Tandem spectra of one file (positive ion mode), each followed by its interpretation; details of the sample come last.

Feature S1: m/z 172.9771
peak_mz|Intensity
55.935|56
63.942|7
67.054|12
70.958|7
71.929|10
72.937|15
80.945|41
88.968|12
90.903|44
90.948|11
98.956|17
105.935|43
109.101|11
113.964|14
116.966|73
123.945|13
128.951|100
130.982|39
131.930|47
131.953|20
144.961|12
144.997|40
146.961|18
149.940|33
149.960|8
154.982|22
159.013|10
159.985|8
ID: Likely inorganic or metal-containing ion. tR 27 s.

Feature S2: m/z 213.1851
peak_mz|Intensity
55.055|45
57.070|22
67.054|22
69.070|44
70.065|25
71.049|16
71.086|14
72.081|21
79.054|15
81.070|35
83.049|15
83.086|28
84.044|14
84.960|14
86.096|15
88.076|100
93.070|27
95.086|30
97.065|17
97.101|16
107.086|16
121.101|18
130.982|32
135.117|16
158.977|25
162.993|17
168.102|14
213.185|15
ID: Small ions: 97.065 C6H9O+, 95.086 C7H11+, 83.086 C6H11+, 81.070 C6H9+, 69.070 C5H9+, 67.054 C5H7+, 57.070 C4H9+, 55.055 C4H7+. tR 24 s.

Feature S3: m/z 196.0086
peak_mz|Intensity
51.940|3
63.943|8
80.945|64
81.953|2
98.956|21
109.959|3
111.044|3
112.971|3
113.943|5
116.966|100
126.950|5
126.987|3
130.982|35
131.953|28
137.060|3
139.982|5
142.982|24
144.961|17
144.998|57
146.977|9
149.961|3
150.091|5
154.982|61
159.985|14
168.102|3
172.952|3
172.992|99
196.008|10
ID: Likely inorganic or metal-containing ion. tR 31 s.

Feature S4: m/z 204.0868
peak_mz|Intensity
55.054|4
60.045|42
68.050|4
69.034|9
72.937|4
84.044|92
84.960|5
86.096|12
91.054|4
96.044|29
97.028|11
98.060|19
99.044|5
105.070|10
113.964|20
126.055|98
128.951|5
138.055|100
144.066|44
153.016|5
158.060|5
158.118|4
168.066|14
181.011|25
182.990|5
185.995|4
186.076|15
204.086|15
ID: Losses from the precursor: H2O to 186.076, 2 H2O to 168.066, C2H4O2 to 144.066. Likely N-acetylglucosamine, CC(=O)NC1C(O)OC(CO)C(O)C1O or a close isomer (C8H15NO6, [M+H-H2O]+). tR 30 s.
Ranked candidates: N-acetylglucosamine, CC(=O)NC1C(O)OC(CO)C(O)C1O as [M+H-H2O]+: 28% | N-Acetyl-glucopyranosylamine, CC(=O)NC1OC(CO)C(O)C(O)C1O as [M+H-H2O]+: 10% | CC1=NC2C(O1)OC(CO)C(O)C2O as [M+H]+: 4% | other: 58%

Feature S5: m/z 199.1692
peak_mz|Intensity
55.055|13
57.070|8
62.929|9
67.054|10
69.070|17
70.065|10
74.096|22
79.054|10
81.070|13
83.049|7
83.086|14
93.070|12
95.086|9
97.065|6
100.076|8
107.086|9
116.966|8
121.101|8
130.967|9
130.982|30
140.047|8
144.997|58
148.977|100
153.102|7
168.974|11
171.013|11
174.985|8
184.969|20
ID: Likely formula C12H22O2 ([M+H]+, ion C12H23O2+). Some main peaks are unassigned, so the spectrum may be mixed. tR 21 s.

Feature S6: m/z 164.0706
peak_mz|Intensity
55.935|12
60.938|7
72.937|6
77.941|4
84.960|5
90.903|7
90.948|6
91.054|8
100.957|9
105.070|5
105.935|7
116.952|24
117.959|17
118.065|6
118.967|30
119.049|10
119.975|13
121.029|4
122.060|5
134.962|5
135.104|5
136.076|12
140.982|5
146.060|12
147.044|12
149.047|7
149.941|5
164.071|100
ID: Losses from the precursor: NH3 to 147.044, H2O to 146.060, CO to 136.076, CH3NO to 119.049. Tentative composition C9H10NO2+. tR 31 s.

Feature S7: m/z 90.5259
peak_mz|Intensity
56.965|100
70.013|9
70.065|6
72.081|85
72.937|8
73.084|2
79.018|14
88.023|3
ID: Not annotated. tR 25 s.

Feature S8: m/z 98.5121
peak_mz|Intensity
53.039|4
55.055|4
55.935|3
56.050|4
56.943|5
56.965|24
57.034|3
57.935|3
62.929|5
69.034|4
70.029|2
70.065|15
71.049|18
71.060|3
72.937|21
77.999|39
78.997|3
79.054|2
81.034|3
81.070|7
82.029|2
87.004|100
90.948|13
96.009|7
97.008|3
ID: Not annotated. tR 28 s.

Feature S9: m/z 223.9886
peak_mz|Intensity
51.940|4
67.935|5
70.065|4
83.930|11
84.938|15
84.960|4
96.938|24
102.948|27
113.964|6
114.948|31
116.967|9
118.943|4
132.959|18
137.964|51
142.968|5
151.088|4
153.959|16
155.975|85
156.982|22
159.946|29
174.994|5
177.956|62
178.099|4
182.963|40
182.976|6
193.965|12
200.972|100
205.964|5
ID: Likely inorganic or metal-containing ion. A better scan would help confirm this. tR 26 s.

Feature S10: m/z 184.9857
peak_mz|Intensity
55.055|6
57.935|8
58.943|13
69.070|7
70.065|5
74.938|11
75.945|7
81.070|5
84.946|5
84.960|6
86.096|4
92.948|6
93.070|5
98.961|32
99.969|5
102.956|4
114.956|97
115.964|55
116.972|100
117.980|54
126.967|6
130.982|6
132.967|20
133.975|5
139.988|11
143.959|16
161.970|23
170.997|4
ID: Likely inorganic or metal-containing ion. tR 21 s.

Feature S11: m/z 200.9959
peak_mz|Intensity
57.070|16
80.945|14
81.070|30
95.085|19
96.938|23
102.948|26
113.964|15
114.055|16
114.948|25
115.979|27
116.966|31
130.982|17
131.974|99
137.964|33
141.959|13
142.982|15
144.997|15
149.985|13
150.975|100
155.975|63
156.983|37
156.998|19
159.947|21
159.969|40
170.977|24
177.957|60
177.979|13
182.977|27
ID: Likely inorganic or metal-containing ion. tR 25 s.

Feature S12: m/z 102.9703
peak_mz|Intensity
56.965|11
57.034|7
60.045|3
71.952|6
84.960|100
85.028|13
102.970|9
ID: Losses from the precursor: H2O to 84.960, CH2O2 to 56.965. tR 21 s.

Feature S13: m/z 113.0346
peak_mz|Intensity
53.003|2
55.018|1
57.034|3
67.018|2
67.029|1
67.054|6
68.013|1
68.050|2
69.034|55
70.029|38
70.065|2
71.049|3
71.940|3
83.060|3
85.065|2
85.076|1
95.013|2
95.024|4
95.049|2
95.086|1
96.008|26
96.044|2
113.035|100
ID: Losses from the precursor: NH3 to 96.008, HNCO to 70.029. Ion formula C4H5N2O2+; adduct and structure open. tR 29 s.

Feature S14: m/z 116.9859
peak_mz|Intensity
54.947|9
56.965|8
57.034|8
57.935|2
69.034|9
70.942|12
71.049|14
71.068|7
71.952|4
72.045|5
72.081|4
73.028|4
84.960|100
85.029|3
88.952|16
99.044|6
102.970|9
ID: Likely inorganic or metal-containing ion. tR 21 s.

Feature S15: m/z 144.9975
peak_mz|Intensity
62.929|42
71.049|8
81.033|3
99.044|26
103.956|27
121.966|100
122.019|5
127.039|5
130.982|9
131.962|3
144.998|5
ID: Likely inorganic or metal-containing ion. A better scan would help confirm this. tR 29 s.

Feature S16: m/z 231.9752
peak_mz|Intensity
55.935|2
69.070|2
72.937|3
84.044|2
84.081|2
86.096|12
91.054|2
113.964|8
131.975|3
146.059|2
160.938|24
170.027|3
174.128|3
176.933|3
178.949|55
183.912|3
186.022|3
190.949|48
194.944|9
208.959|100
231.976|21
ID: Likely inorganic or metal-containing ion. tR 30 s.

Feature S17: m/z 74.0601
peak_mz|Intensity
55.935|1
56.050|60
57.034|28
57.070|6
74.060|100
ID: Losses from the precursor: NH3 to 57.034, H2O to 56.050. Tentatively Aminoacetone, CC(=O)CN (C3H7NO, [M+H]+). tR 26 s.
Ranked candidates for C3H7NO [M+H]+: Aminoacetone, CC(=O)CN: 52% | other: 48%

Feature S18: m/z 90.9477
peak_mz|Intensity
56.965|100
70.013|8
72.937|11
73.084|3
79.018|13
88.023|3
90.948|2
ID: Losses from the precursor: H2O to 72.937. tR 29 s.

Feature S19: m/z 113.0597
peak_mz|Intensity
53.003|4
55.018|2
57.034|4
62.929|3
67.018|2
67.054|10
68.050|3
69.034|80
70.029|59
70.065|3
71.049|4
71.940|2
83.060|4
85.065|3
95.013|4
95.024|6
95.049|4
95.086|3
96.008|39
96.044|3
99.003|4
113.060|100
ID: Losses from the precursor: CH2O2 to 67.054. Likely formula C6H8O2 ([M+H]+, ion C6H9O2+). tR 22 s.

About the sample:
Instrument: Q Exactive
Run type: blank
Method: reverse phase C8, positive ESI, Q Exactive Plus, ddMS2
Study: Mice GIMap Large-Intestine Positive
